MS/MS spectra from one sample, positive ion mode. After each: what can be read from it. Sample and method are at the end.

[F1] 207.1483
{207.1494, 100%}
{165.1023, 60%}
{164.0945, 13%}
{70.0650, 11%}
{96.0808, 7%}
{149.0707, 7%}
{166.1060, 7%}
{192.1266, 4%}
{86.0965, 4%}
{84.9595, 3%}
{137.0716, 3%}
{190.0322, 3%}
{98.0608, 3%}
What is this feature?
Tentative composition C12H19N2O+. (p = 0.54). Eluted at 912 s.
Ranked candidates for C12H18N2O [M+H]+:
- 6-[(E)-but-2-en-2-yl]-3-(2-methylpropyl)-1H-pyrazin-2-one, CC=C(C)c1cnc(CC(C)C)c(=O)[nH]1 (0.11)
- other (0.89)
Annotated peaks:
- 70.0650 = C4H8N+
- 86.0965 = C5H12N+
- 96.0808 = C6H10N+
- 98.0608 = C5H8NO+
- 137.0716 = C7H9N2O+ (loss of C5H10)
- 149.0707 = C8H9N2O+ (loss of C4H10)
- 164.0945 = C9H12N2O+•
- 165.1023 = C9H13N2O+ (loss of C3H6)
- 207.1494 = C12H19N2O+ (precursor)

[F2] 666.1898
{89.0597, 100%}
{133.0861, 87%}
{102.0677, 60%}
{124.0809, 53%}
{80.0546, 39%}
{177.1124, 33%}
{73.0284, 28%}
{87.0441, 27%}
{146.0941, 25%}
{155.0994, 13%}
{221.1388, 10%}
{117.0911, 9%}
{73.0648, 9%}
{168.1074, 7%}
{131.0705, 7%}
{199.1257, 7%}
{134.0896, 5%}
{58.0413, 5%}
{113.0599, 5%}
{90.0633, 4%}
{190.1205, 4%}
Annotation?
By mass alone: 133.0861 C6H13O3+, 131.0705 C6H11O3+, 117.0911 C6H13O2+, 89.0597 C4H9O2+, 87.0441 C4H7O2+, 73.0284 C3H5O2+. Formula: undetermined. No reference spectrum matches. Eluted at 906 s.

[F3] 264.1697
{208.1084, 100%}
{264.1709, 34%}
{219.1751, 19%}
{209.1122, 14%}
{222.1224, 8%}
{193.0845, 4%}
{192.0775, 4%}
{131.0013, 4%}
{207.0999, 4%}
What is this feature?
Mass differences fit C4H8 to 208.1084. Ranked ion formulas (unconfirmed): C14H22N3O2+ (51% of fragment height). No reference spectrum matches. Eluted at 910 s.

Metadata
Acquired on: maXis
Study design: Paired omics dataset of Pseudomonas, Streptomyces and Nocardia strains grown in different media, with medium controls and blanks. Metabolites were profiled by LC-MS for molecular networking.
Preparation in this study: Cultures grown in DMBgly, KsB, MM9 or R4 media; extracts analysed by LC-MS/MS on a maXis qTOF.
Run type: medium control
Medium: KsB
Project: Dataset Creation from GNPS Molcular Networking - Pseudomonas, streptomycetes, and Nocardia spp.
